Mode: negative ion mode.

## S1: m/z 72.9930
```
44.9982 / 21 "CHO2- loss of CO"
55.0504 / 4
72.9930 / 100 "C2HO3- (precursor)"
```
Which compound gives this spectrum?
The ion is C2HO3-. Estimated probability 1.00. Eluted at 1.7 min. Energy setting: 30.
Structure candidates for C2H2O3 [M-H]-, most likely first: glyoxylate, O=CC(=O)O: 0.16; not listed: 0.84

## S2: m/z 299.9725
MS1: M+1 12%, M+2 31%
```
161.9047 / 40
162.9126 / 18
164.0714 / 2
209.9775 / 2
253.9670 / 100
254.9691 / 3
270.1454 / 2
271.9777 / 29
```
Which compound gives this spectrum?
Reads as inorganic or metal-containing ion. Estimated probability 0.80. Eluted at 1.8 min. Energy setting: 30.

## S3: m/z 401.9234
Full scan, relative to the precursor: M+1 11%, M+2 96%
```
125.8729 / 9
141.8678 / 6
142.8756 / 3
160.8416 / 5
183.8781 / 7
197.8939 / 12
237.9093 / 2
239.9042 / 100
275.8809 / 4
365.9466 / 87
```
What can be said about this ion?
Reads as inorganic or metal-containing ion. Estimated probability 0.80. Eluted at 1.6 min. Energy setting: 30.

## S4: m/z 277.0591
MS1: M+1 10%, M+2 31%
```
125.0355 / 4 "C5H5N2O2- loss of C5H9ClO3"
128.0351 / 100 "C5H6NO3- loss of C5H8ClNO2"
148.0435 / 55
167.0822 / 12 "C8H11N2O2- loss of C2H3ClO3"
197.0751 / 3
211.0723 / 4 "C9H11N2O4- loss of CH3ClO"
215.0855 / 11
241.0637 / 18
259.0752 / 26
```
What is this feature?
Likely Thymidine, Cc1cn(C2CC(O)C(CO)O2)c(=O)[nH]c1=O (C10H14N2O5, [M+Cl]-). Estimated probability 0.87. Eluted at 1.6 min. Energy setting: 30.
Structure candidates for C10H14N2O5 [M+Cl]-, most likely first: Thymidine, Cc1cn(C2CC(O)C(CO)O2)c(=O)[nH]c1=O: 0.87; not listed: 0.13

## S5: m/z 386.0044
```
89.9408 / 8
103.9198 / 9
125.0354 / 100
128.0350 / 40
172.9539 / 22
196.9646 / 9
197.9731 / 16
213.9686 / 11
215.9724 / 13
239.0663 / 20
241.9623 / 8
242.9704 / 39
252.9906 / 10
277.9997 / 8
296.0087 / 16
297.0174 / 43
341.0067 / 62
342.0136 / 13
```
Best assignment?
Mass differences fit CO2 to 342.0136. Formula: undetermined. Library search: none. Eluted at 1.7 min. Energy setting: 30.

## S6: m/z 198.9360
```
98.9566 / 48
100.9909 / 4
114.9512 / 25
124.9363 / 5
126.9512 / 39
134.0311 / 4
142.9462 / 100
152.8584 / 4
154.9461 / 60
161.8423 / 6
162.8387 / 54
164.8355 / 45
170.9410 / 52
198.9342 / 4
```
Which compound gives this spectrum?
Reads as inorganic or metal-containing ion. Estimated probability 0.80. Eluted at 1.7 min. Energy setting: 30.

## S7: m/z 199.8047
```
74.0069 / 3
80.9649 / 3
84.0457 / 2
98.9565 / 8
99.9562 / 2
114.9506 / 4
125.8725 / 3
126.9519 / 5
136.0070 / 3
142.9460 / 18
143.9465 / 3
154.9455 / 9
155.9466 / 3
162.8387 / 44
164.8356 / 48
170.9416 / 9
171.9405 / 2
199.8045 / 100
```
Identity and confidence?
Reads as inorganic or metal-containing ion. Estimated probability 0.80. Eluted at 1.6 min. Energy setting: 30.

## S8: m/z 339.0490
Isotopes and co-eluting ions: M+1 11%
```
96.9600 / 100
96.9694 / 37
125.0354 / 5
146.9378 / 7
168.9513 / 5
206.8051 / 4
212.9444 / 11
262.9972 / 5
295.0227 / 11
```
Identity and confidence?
Reads as inorganic or metal-containing ion. Estimated probability 0.80. Eluted at 1.6 min. Energy setting: 30.

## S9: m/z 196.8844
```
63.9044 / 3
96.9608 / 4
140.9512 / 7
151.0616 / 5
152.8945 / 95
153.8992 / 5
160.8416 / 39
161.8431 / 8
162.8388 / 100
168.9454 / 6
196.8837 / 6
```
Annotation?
Reads as inorganic or metal-containing ion. Estimated probability 0.80. The spectrum may be mixed. Eluted at 1.6 min. Energy setting: 30.

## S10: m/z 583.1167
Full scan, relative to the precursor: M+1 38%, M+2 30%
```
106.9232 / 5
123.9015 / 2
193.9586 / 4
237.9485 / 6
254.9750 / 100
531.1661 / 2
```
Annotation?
Reads as inorganic or metal-containing ion. Estimated probability 0.80. Eluted at 1.8 min. Energy setting: 30.

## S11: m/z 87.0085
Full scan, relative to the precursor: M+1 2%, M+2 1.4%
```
41.0031 / 3 "C2HO- loss of CH2O2"
43.0189 / 7 "C2H3O- loss of CO2"
87.0086 / 100 "C3H3O3- (precursor)"
```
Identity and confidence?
The ion is C3H3O3-. Estimated probability 1.00. Eluted at 1.7 min. Energy setting: 30.

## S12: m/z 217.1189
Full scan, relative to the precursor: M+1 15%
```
73.0408 / 3
80.9651 / 21
81.9389 / 3
130.0665 / 7
130.0870 / 25 "C6H12NO2- loss of C3H5NO2"
134.9562 / 2
136.0399 / 6 "C7H6NO2- loss of C2H11NO2"
143.1186 / 15 "C7H15N2O- loss of C2H2O3"
173.0933 / 6 "C7H13N2O3- loss of C2H4O"
174.0565 / 4
187.1084 / 100 "C8H15N2O3- loss of CH2O"
190.0509 / 3
217.1189 / 51 "C9H17N2O4- (precursor)"
```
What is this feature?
Tentatively Serylleucine, CC(C)CC(NC(=O)C(N)CO)C(=O)O or a related isomer (C9H18N2O4, [M-H]-). Likely class: Carboxylic acids and derivatives. Estimated probability 0.69. Eluted at 1.8 min. Energy setting: 30.
Structure candidates for C9H18N2O4 [M-H]-, most likely first: Serylleucine, CC(C)CC(NC(=O)C(N)CO)C(=O)O: 0.38; Ser-Ile, CCC(C)C(NC(=O)C(N)CO)C(=O)O: 0.12; not listed: 0.50

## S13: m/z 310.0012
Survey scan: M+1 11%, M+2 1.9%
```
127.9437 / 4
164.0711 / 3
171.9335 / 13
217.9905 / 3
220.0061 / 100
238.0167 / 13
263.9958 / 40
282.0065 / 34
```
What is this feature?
Mass differences fit CO to 282.0065, CH2O2 to 263.9958. Formula: undetermined. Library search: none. Eluted at 1.8 min. Energy setting: 30.

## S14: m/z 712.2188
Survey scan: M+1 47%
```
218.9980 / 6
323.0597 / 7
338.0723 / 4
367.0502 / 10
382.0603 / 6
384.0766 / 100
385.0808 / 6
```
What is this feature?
Tentative formulas, best first: C30H38N3O17- 0.82. The first would be C30H39N3O17 as [M-H]-. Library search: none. Eluted at 1.8 min. Energy setting: 30.

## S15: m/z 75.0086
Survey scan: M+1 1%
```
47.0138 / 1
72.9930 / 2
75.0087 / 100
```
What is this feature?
The ion is C2H3O3-. May be an in-source fragment. Eluted at 1.8 min. Energy setting: 30.

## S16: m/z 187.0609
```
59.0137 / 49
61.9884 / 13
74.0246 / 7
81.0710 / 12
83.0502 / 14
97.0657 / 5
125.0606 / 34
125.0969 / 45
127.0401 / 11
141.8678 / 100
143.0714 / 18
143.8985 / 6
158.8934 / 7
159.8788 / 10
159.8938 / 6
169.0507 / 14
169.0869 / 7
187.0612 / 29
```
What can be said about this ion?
The ion is C8H11O5-. The spectrum may be mixed. Eluted at 1.8 min. Energy setting: 30.

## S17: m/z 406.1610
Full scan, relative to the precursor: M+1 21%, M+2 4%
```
147.0449 / 6 "C9H7O2-"
164.0712 / 100 "C9H10NO2-"
241.0826 / 2
```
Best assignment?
Best ion formula, uncertain: C19H24N3O7-. This scan alone may not settle the call. Estimated probability 0.84. Eluted at 1.8 min. Energy setting: 30.

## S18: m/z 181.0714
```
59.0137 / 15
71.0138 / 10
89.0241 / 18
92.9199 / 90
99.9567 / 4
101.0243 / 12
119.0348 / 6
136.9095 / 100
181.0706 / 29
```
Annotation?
The ion is C6H13O6-. Much of the strong signal is not assigned to this ion. The spectrum may be mixed. Eluted at 1.7 min. Energy setting: 30.

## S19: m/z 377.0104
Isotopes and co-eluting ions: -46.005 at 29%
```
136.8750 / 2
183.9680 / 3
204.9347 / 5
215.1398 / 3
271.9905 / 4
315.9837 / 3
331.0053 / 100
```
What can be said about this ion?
Mass differences fit CH2O2 to 331.0053. Tentative formulas, best first: C12H13N2O8S2- 0.44. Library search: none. Eluted at 1.6 min. Energy setting: 30.

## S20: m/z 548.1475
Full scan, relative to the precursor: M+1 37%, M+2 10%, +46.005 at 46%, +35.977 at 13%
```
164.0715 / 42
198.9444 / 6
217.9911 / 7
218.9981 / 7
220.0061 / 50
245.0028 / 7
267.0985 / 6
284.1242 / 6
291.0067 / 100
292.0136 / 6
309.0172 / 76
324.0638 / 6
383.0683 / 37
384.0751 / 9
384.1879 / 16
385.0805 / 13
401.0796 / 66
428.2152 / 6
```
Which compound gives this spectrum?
Formula: undetermined. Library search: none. Eluted at 1.8 min. Energy setting: 30.

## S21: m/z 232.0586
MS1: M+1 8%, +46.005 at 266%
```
129.9359 / 3
141.9360 / 4
143.9147 / 3
143.9515 / 3
147.0448 / 10 "C9H7O2- loss of CH4NNaO2"
157.9308 / 4
164.0713 / 100 "C9H10NO2- loss of CHNaO2"
175.9416 / 9
186.9332 / 4
187.9417 / 3
```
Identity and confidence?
Likely Phenylalanine, NC(Cc1ccccc1)C(=O)O (C9H11NO2, [M-H+HCOONa]-). Likely class: Carboxylic acids and derivatives. This ion alone may not settle the call. Estimated probability 0.81. Eluted at 1.8 min. Energy setting: 30.

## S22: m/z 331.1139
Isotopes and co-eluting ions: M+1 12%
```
58.9138 / 2
88.9880 / 5 "C2HO4-"
89.0242 / 100 "C3H5O3-"
125.0366 / 5
174.9248 / 12
183.9700 / 3
199.9647 / 4
204.9359 / 11
214.9321 / 5
215.9425 / 3
229.9567 / 3
254.9700 / 2
271.9923 / 5
```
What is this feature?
Best ion formula, uncertain: C13H19N2O8-. This scan alone may not settle the call. Estimated probability 0.72. Eluted at 1.7 min. Energy setting: 30.

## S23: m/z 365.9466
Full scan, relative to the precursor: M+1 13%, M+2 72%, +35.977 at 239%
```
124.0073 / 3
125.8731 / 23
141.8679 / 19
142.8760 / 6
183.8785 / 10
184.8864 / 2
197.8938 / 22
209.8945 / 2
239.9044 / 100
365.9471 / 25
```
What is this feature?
Reads as inorganic or metal-containing ion. Estimated probability 0.80. Eluted at 1.7 min. Energy setting: 30.

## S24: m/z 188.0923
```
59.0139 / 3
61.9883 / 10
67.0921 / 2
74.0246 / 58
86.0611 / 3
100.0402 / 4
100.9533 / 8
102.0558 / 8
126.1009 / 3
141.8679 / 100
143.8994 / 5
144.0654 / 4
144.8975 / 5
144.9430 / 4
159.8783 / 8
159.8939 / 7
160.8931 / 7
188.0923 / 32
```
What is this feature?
C8H14NO4-; most likely C8H15NO4 as [M-H]-. No structure assigned. The spectrum may be mixed. Eluted at 1.8 min. Energy setting: 30.

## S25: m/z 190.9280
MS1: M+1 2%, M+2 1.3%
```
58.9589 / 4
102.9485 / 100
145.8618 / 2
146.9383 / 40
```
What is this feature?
Reads as inorganic or metal-containing ion. Estimated probability 0.80. Eluted at 1.7 min. Energy setting: 30.

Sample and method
Sample origin: Mus musculus
Mass spectrometer: Thermo Orbitrap Exploris 120
Run details: material: ileal contents; extract: 80% methanol-water; time: 8 weeks; dose: 24 mg/kg; strain: C57BL/6J; treatment: sodium fluoride (gavage)
Title: High fluoride exposure disrupts the intestinal microbiota and induces intestinal barrier damage
Repository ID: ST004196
